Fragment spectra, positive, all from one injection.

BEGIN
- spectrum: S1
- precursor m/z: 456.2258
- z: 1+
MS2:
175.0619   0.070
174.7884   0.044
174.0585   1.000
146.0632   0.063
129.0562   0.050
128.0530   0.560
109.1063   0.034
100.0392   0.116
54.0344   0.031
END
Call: Formula candidates: C19H38NO9S+ 0.17. Small ions: 100.0392 C4H6NO2+. Retention 2.6 min.

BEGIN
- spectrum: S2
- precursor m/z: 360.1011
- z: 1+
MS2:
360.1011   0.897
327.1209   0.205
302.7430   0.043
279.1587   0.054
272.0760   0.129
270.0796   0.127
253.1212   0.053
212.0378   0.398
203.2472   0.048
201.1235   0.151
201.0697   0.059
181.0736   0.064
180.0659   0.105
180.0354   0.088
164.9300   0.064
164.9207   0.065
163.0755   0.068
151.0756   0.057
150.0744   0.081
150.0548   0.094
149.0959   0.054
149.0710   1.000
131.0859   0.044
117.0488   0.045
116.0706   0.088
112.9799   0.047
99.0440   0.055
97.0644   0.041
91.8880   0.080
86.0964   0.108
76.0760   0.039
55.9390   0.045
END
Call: Likely Omeprazole sulfide 5-carboxylic acid, COc1ccc2nc(SCc3ncc(C(=O)O)c(OC)c3C)[nH]c2c1 (C17H17N3O4S, [M+H]+). Retention 2.6 min.
Fragment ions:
- 86.0964: C5H12N+
- 97.0644: C6H9O+
- 99.0440: C5H7O2+
- 112.9799: C3HN2OS+
- 116.0706: C5H10NO2+
- 117.0488: C4H9N2S+
- 131.0859: C10H11+
- 149.0710: C8H9N2O+ (*c1nc2ccc(OC)cc2[nH]1)
- 149.0959: C10H13O+
- 150.0548: C8H8NO2+
- 151.0756: C9H11O2+
- 163.0755: C10H11O2+
- 180.0659: C9H10NO3+ (*Cc1ncc(C(=O)O)c(OC)c1C)
- 212.0378: C9H10NO3S+ (*SCc1ncc(C(=O)O)c(OC)c1C)
- 327.1209: C17H17N3O4+•
- 360.1011: precursor
Chance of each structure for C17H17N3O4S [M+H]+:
- Omeprazole sulfide 5-carboxylic acid, COc1ccc2nc(SCc3ncc(C(=O)O)c(OC)c3C)[nH]c2c1 (86%)
- something else (14%)

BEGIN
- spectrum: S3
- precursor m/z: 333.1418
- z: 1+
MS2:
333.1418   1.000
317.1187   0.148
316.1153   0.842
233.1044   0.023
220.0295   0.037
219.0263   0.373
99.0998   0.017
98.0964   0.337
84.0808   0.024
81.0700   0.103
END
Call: Tentatively Flecainide meta-O-dealkylated, O=C(NCC1CCCCN1)c1cc(O)ccc1OCC(F)(F)F (C15H19F3N2O3, [M+H]+). Retention 2.6 min.
Fragment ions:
- 81.0700: C6H9+
- 98.0964: C6H12N+
- 219.0263: C9H6F3O3+
- 316.1153: C15H17F3NO3+ (NH3 lost)
- 333.1418: precursor
Chance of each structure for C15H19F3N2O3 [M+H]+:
- Flecainide meta-O-dealkylated, O=C(NCC1CCCCN1)c1cc(O)ccc1OCC(F)(F)F (68%)
- something else (32%)

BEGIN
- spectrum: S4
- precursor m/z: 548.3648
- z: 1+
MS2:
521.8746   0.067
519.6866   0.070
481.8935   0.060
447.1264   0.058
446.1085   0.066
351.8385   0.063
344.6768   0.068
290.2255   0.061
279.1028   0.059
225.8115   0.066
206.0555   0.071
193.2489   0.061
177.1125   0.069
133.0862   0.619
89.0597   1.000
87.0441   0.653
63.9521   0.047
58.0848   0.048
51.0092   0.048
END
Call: Ion C24H54NO12+, likely [M+NH4]+ of C24H50O12; structure open. Class: Organooxygen compounds. Retention 2.7 min.
Fragment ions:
- 87.0441: C4H7O2+
- 89.0597: C4H9O2+
- 133.0862: C6H13O3+
- 177.1125: C8H17O4+
Chance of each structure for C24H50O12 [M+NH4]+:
- OCCOCCOCCOCCOCCOCCCCOCCOCCOCCOCCOCCO (in silico) (9%)
- CCC(COCCOCCOCCO)(COCCOCCOCCO)COCCOCCOCCO (7%)
- CCOCCOCCOCCOCCOCCOCCOCCOCCOCCOCCOCCO (in silico) (3%)
- something else (81%)

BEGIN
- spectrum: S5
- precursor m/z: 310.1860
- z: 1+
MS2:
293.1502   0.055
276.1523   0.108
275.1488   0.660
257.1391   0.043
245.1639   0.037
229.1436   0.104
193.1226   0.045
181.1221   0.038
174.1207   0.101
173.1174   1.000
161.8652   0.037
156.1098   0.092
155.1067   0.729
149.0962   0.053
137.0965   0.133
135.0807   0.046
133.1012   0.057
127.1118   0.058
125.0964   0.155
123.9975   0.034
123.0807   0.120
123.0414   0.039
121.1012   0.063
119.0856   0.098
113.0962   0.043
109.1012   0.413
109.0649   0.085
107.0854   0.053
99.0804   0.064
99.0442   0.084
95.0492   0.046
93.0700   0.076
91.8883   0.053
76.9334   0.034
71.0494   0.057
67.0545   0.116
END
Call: Tentatively the lipid MG 10:1;O3 (C13H24O7, [M+NH4]+). Retention 2.7 min.
Fragment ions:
- 67.0545: C5H7+
- 71.0494: C4H7O+
- 93.0700: C7H9+
- 95.0492: C6H7O+
- 99.0442: C5H7O2+
- 99.0804: C6H11O+
- 107.0854: C8H11+
- 109.0649: C7H9O+
- 109.1012: C8H13+
- 113.0962: C7H13O+
- 119.0856: C9H11+
- 121.1012: C9H13+
- 123.0807: C8H11O+
- 125.0964: C8H13O+
- 127.1118: C8H15O+
- 133.1012: C10H13+
- 135.0807: C9H11O+
- 137.0965: C9H13O+
- 149.0962: C10H13O+
- 155.1067: C9H15O2+
- 173.1174: C9H17O3+
- 193.1226: C12H17O2+
- 229.1436: C12H21O4+ (CH7NO3 lost)
- 257.1391: C13H21O5+ (2 H2O + NH3 lost)
- 275.1488: C13H23O6+ (H2O + NH3 lost)

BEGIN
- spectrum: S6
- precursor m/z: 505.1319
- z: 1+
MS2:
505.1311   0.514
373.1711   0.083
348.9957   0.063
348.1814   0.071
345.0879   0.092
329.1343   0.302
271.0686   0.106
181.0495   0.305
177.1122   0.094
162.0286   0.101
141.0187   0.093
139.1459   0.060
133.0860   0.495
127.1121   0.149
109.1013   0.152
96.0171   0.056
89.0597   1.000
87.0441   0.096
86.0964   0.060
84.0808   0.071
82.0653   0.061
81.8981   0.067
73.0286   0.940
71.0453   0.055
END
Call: Tentatively COc1cc(OC2OC(COC(=O)c3cc(OC)c(O)c(OC)c3)C(O)C(O)C2O)ccc1O or a related isomer (C22H26O12, [M+Na]+). Retention 2.8 min.
Fragment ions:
- 73.0286: C3H5O2+
- 87.0441: C4H7O2+
- 89.0597: C4H9O2+
- 109.1013: C8H13+
- 127.1121: C8H15O+
- 133.0860: C6H13O3+
- 141.0187: C6H5O4+
- 162.0286: C7H7NaO3+•
- 177.1122: C8H17O4+
- 181.0495: C9H9O4+
- 505.1311: precursor
Chance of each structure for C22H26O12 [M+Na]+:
- 4-Hydroxy-2-methoxyphenol 1-O-(6-O-syringoyl)glucoside, COc1cc(O)ccc1OC1OC(COC(=O)c2cc(OC)c(O)c(OC)c2)C(O)C(O)C1O (8%)
- COc1cc(OC2OC(COC(=O)c3cc(OC)c(O)c(OC)c3)C(O)C(O)C2O)ccc1O (7%)
- something else (85%)

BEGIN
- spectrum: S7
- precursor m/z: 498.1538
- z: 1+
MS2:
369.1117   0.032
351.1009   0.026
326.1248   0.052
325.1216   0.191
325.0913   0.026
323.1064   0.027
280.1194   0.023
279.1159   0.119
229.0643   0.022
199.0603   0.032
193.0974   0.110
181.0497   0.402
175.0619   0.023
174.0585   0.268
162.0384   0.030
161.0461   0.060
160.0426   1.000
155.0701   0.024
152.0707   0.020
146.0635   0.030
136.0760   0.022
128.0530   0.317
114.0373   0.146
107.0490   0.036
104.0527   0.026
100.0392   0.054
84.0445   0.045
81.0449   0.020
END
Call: Best ion formula, uncertain: C21H28N3O9S+. Retention 2.8 min.
Fragment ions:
- 84.0445: C4H6NO+
- 100.0392: C4H6NO2+
- 114.0373: C5H8NS+
- 128.0530: C6H10NS+
- 160.0426: C6H10NO2S+
- 174.0585: C7H12NO2S+
- 181.0497: C9H9O4+
- 193.0974: C10H13N2O2+
- 279.1159: C14H19N2O2S+
- 325.1216: C15H21N2O4S+

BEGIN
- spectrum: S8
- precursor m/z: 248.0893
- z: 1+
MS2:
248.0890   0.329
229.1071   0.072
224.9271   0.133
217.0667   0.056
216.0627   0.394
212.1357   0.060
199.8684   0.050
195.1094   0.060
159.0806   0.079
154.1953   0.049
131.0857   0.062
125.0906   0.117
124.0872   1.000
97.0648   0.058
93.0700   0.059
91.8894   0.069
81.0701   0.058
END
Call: Best ion formula, uncertain: C11H15NNaO4+. Another ion of the same compound would help confirm this. Retention 2.8 min.

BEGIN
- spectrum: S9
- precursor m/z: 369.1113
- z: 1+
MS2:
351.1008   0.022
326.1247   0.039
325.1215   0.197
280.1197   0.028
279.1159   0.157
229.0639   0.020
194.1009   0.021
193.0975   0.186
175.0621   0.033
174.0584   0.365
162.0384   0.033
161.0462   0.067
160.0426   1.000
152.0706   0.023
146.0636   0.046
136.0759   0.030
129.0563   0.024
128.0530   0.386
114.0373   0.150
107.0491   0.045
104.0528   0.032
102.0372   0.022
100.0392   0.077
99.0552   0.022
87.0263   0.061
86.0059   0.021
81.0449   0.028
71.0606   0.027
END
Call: Tentatively Penicilloic V Acid, CC1(C)SC(C(NC(=O)COc2ccccc2)C(=O)O)NC1C(=O)O (C16H20N2O6S, [M+H]+). Retention 3.1 min.
Fragment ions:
- 87.0263: C4H7S+
- 100.0392: C4H6NO2+
- 107.0491: C7H7O+
- 114.0373: C5H8NS+
- 128.0530: C6H10NS+
- 146.0636: C6H12NOS+
- 160.0426: C6H10NO2S+
- 174.0584: C7H12NO2S+
- 193.0975: C10H13N2O2+
- 279.1159: C14H19N2O2S+ (C2H2O4 lost)
- 325.1215: C15H21N2O4S+ (CO2 lost)
Chance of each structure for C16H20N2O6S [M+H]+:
- Penicilloic V Acid, CC1(C)SC(C(NC(=O)COc2ccccc2)C(=O)O)NC1C(=O)O (68%)
- something else (32%)

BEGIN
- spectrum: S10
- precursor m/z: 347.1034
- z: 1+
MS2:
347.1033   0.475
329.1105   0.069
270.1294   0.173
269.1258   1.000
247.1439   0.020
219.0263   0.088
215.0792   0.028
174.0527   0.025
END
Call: Best ion formula, uncertain: C15H20N2NaO4S+. Retention 3.1 min.
Fragment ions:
- 269.1258: C14H18N2NaO2+ (CH2O2S lost)
- 347.1033: precursor

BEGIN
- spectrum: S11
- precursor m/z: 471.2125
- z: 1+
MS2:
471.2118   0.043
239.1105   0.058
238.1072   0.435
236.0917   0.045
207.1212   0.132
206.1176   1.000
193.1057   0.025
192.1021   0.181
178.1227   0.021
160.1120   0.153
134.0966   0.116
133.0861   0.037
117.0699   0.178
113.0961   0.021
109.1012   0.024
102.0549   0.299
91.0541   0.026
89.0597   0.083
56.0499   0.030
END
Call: Likely moexiprilat, COc1cc2c(cc1OC)CN(C(=O)C(C)NC(CCc1ccccc1)C(=O)O)C(C(=O)O)C2 or a close isomer (C25H30N2O7, [M+H]+). Retention 3.1 min.
Fragment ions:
- 102.0549: C4H8NO2+
- 117.0699: C9H9+
- 134.0966: C9H12N+
- 160.1120: C11H14N+
- 192.1021: C11H14NO2+
- 206.1176: C12H16NO2+
- 236.0917: C12H14NO4+
- 238.1072: C12H16NO4+
- 471.2118: precursor
Chance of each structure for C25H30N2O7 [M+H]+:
- moexiprilat, COc1cc2c(cc1OC)CN(C(=O)C(C)NC(CCc1ccccc1)C(=O)O)C(C(=O)O)C2 (83%)
- something else (17%)

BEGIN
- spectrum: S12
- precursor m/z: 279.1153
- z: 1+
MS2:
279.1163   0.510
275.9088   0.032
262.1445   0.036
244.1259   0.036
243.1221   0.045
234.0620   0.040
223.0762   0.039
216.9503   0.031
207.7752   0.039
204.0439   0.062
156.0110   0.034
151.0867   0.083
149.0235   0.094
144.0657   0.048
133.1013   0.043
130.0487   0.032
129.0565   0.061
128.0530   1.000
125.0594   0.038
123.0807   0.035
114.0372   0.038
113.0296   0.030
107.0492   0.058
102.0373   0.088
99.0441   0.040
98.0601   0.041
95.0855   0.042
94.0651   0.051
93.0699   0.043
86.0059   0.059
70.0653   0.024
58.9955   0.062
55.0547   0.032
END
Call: Small ions: 151.0867 C8H11N2O+, 107.0492 C7H7O+, 94.0651 C6H8N+. Retention 3.2 min.

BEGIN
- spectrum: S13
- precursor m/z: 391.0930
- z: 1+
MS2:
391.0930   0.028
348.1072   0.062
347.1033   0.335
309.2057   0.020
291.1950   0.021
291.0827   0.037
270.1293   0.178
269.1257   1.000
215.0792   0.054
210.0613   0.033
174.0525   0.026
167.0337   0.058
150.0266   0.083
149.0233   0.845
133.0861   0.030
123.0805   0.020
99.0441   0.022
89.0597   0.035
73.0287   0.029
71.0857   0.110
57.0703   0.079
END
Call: Mass differences fit CO2 to 347.1033. Small ions: 71.0857 C5H11+, 57.0703 C4H9+. Retention 3.2 min.

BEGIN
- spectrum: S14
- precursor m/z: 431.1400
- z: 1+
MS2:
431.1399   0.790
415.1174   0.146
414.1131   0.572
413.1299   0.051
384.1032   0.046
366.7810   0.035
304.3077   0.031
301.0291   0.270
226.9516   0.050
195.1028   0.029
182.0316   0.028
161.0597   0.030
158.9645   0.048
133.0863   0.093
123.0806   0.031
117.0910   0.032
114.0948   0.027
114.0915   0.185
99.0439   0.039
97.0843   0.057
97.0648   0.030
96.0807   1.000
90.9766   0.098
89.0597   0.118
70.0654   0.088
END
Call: Ion C17H21F6N2O4+, likely [M+H]+ of C17H20F6N2O4; structure open. Retention 3.2 min.
Fragment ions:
- 70.0654: C4H8N+
- 96.0807: C6H10N+
- 114.0915: C6H12NO+
- 301.0291: C11H7F6O3+
- 384.1032: C16H16F6NO3+ (CH5NO lost)
- 413.1299: C17H19F6N2O3+ (H2O lost)
- 414.1131: C17H18F6NO4+ (NH3 lost)
- 431.1399: precursor
Chance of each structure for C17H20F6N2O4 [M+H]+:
- O=C(NCC1NCCCC1O)c1cc(OCC(F)(F)F)ccc1OCC(F)(F)F (in silico) (15%)
- O=C(NCC1CC(O)CCN1)c1cc(OCC(F)(F)F)ccc1OCC(F)(F)F (in silico) (3%)
- something else (82%)

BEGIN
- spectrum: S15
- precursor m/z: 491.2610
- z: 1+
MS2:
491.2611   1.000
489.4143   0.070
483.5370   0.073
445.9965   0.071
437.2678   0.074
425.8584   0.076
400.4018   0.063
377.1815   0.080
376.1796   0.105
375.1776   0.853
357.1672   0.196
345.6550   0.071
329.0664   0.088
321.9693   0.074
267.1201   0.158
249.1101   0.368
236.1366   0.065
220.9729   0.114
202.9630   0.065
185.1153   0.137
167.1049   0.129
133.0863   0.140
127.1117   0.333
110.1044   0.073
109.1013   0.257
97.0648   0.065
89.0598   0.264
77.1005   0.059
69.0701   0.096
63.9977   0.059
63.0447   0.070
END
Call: Best ion formula, uncertain: C25H40NaO8+. Retention 3.2 min.
Fragment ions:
- 63.0447: C2H7O2+
- 69.0701: C5H9+
- 89.0598: C4H9O2+
- 97.0648: C6H9O+
- 109.1013: C8H13+
- 127.1117: C8H15O+
- 133.0863: C6H13O3+
- 167.1049: C8H16NaO2+
- 185.1153: C8H18NaO3+
- 249.1101: C12H18NaO4+
- 267.1201: C12H20NaO5+
- 357.1672: C19H26NaO5+
- 375.1776: C19H28NaO6+
- 491.2611: precursor

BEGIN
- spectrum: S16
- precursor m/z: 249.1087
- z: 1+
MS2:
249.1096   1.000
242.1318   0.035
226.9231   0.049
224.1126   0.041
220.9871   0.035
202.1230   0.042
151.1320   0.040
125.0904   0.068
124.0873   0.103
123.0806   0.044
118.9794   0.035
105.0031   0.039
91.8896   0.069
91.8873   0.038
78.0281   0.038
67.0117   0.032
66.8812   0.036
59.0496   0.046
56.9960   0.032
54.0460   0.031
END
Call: Best ion formula, uncertain: C12H18NaO4+. A better scan would help confirm this. Retention 3.6 min.

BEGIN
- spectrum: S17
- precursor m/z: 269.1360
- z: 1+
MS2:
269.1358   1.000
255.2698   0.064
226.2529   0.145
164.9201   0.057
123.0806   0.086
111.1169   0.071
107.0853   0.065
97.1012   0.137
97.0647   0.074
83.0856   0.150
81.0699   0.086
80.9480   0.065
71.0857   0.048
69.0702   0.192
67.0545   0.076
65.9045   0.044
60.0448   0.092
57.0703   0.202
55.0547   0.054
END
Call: Small ions: 111.1169 C8H15+, 107.0853 C8H11+, 97.1012 C7H13+, 97.0647 C6H9O+, 83.0856 C6H11+, 81.0699 C6H9+, 71.0857 C5H11+, 69.0702 C5H9+, 67.0545 C5H7+, 60.0448 C2H6NO+, 57.0703 C4H9+, 55.0547 C4H7+. Retention 4.5 min.

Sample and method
Species: Homo sapiens
Instrument: Q Exactive
Preparation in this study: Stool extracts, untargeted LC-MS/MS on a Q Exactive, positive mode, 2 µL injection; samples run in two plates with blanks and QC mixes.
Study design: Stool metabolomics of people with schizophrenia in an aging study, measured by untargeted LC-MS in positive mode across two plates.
Method: positive mode, Q Exactive
Material: stool
Clinical group: schizophrenia
Project: Schizophrenia and aging study
